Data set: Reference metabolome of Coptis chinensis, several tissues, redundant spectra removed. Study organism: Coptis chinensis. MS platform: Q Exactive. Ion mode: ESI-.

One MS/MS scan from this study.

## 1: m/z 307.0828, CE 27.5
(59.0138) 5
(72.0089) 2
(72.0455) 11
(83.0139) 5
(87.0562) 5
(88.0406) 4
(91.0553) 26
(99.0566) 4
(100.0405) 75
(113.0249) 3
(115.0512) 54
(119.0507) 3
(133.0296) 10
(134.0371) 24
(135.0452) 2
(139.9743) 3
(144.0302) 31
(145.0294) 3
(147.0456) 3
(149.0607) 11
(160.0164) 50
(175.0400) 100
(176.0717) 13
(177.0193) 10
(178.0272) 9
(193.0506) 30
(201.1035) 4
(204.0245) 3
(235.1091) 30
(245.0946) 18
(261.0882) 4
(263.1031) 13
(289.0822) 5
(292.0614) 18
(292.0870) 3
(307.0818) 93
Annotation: Mass differences fit C5H8O4 to 175.0400. C15H15O7-; most likely C15H16O7 as [M-H]-. No structure assigned.
